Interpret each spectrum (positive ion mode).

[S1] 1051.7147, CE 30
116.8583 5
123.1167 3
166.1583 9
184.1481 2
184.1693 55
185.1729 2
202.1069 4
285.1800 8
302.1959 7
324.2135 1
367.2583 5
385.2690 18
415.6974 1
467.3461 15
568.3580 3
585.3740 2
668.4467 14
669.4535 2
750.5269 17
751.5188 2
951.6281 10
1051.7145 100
By mass alone: 166.1583 C11H20N+, 123.1167 C9H15+. It comes off at 1.7 min.

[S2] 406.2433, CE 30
63.9544 56
88.1116 100 C5H14N+
97.0648 59 C6H9O+
99.0443 60 C5H7O2+
337.7527 52
349.8026 57
Ion formula probably C19H36NO8+. A better scan would help confirm this. Confidence 0.90. It comes off at 1.7 min.

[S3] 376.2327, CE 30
70.8994 43
88.1120 61 C5H14N+
99.0441 100 C5H7O2+
113.0596 83 C6H9O2+
152.8947 46
157.0864 53 C8H13O3+
165.0930 42
169.8213 41
Ion formula probably C18H34NO7+. A better scan would help confirm this. Confidence 0.73. It comes off at 1.7 min.

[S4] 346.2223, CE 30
63.9881 73
97.0642 95 C6H9O+
113.0602 100 C6H9O2+
123.0794 87 C8H11O+
217.0383 78
344.7104 73
Ion formula probably C17H32NO6+. A better scan would help confirm this. Confidence 0.90. It comes off at 1.7 min.

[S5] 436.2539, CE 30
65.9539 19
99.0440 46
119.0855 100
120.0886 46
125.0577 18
By mass alone: 119.0855 C9H11+, 99.0440 C5H7O2+. It comes off at 1.8 min.

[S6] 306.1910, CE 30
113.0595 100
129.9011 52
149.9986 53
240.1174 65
Ion formula probably C14H28NO6+. A better scan would help confirm this. It comes off at 1.8 min.

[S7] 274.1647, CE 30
113.0597 87 C6H9O2+
169.1213 55 C10H17O2+
193.1222 55 C12H17O2+ loss of CH7NO3
211.1319 76 C12H19O3+ loss of CH5NO2
217.7500 33
221.1170 55 C13H17O3+ loss of 2 H2O + NH3
239.1292 100
240.0532 34
Ion C13H24NO5+, likely [M+NH4]+ of C13H20O5; structure open. Confidence 0.95. It comes off at 1.8 min.

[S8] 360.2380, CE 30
61.9070 54
68.9409 53
88.1118 100 C5H14N+
97.0651 67 C6H9O+
115.0755 54 C6H11O2+
117.9116 51
138.9030 53
163.0750 100 C10H11O2+
341.7183 53
Ion formula probably C18H34NO6+. A better scan would help confirm this. Confidence 0.71. The spectrum may be mixed. It comes off at 1.8 min.

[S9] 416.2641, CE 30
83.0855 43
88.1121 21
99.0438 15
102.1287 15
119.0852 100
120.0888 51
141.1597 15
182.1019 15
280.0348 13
By mass alone: 119.0852 C9H11+, 99.0438 C5H7O2+, 88.1121 C5H14N+, 83.0855 C6H11+. The spectrum may be mixed. It comes off at 1.8 min.

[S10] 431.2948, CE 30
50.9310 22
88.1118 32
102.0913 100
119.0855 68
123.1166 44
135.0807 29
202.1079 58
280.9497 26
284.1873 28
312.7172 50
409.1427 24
By mass alone: 123.1166 C9H15+, 119.0855 C9H11+, 102.0913 C5H12NO+, 88.1118 C5H14N+. The spectrum may be mixed. It comes off at 1.8 min.

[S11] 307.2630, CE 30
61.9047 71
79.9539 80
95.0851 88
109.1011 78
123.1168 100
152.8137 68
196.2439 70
Ion formula C20H35O2+; adduct and structure open. Some main peaks are unassigned, so the spectrum may be mixed. The spectrum may be mixed. It comes off at 1.8 min.

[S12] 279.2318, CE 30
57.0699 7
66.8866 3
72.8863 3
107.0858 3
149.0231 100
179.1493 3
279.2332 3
Ion formula probably C18H31O2+. A better scan would help confirm this. Some main peaks are unassigned, so the spectrum may be mixed. The spectrum may be mixed. It comes off at 1.8 min.

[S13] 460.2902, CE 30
53.0245 5
59.0602 7
88.1123 6
97.0650 8 C6H9O+
115.8601 7
119.0852 100 C9H11+
135.0803 33 C9H11O+
173.0793 5
Ion formula probably C23H42NO8+. The call may need more than this one scan. Confidence 0.61. The spectrum may be mixed. It comes off at 1.8 min.

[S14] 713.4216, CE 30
81.0697 3
84.0808 6 C5H10N+
115.0390 3
123.1167 17 C9H15+
159.0654 7 C7H11O4+
166.1589 5 C11H20N+
184.0729 4
202.1065 4
216.1228 100 C10H18NO4+
217.1258 3
242.1379 5 C12H20NO4+
285.1801 5 C14H25N2O4+
298.2012 30 C16H28NO4+
499.3015 19 C25H43N2O8+
713.4208 33 precursor
Ion formula probably C36H61N2O12+. Confidence 0.67. It comes off at 1.8 min.

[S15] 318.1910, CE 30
83.8827 18
95.0847 28 C7H11+
97.0556 16
97.0646 62 C6H9O+
99.0440 100 C5H7O2+
101.0597 45 C5H9O2+
113.0600 39 C6H9O2+
115.0751 51 C6H11O2+
123.0801 37 C8H11O+
157.0863 40 C8H13O3+
307.7641 19
Ion formula probably C15H28NO6+. Confidence 0.87. It comes off at 1.8 min.

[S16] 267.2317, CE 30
53.0577 16
69.0700 14 C5H9+
92.9131 15
97.1013 15 C7H13+
98.9840 100
109.1013 24 C8H13+
113.0600 18 C6H9O2+
121.1007 20 C9H13+
123.0801 22 C8H11O+
123.1166 58 C9H15+
135.1169 29 C10H15+
137.1323 40 C10H17+
164.1566 16
177.1636 56 C13H21+ loss of C4H10O2
191.1798 17 C14H23+ loss of C3H8O2
195.1743 89 C13H23O+ loss of C4H8O
267.2335 47 precursor
Ion formula C17H31O2+; adduct and structure open. Confidence 1.00. It comes off at 1.8 min.

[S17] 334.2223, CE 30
97.0648 100 C6H9O+
99.0439 45 C5H7O2+
101.0596 65 C5H9O2+
109.0648 27 C7H9O+
113.0598 74 C6H9O2+
115.0755 51 C6H11O2+
120.0574 84 C8H8O+•
131.0704 39 C6H11O3+
Ion C16H32NO6+, likely [M+NH4]+ of C16H28O6; structure open. Confidence 0.71. The spectrum may be mixed. It comes off at 1.8 min.

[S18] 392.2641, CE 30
88.1122 41 C5H14N+
97.0649 100 C6H9O+
99.0441 86 C5H7O2+
101.0598 75 C5H9O2+
113.0594 83 C6H9O2+
115.0759 45 C6H11O2+
149.0228 95 C8H5O3+
Ion formula probably C19H38NO7+. Confidence 0.51. The spectrum may be mixed. It comes off at 1.8 min.

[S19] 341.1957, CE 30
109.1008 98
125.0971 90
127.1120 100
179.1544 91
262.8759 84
Ion formula probably C18H29O6+. The spectrum may be mixed. It comes off at 1.8 min.

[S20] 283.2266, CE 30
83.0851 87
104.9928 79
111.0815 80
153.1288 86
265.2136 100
Ion formula probably C17H31O3+. A better scan would help confirm this. The spectrum may be mixed. It comes off at 1.8 min.

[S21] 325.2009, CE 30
56.8940 23
56.9745 22
71.0850 22 C5H11+
109.1007 31 C8H13+
123.0801 35 C8H11O+
127.1119 100 C8H15O+
137.1324 27 C10H17+
139.1110 24 C9H15O+
149.8928 23
163.1488 42
Ion formula probably C18H29O5+. A better scan would help confirm this. Confidence 0.80. The spectrum may be mixed. It comes off at 1.8 min.
Candidates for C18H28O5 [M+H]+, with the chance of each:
Hymeglusin, CC(=CC(=O)O)C=C(C)CC(C)CCCCC1OC(=O)C1CO: 13%
not listed: 87%

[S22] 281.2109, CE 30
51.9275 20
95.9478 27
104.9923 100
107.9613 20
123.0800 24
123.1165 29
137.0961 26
Ion formula C17H29O3+; adduct and structure open. A better scan would help confirm this. Some main peaks are unassigned, so the spectrum may be mixed. The spectrum may be mixed. It comes off at 1.8 min.

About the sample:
Organism or sample type: Caenorhabditis elegans
Instrument: Thermo Orbitrap ID-X Tribrid
Time: day 1 adult
Material: whole worms (day 1 adults)
Genotype: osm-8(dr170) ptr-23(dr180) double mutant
Method: positive mode lipidomics, C18
Medium: NGM plates with OP50, 51 mM NaCl
Sample metadata: sample source: C.Elegans tissue
Study: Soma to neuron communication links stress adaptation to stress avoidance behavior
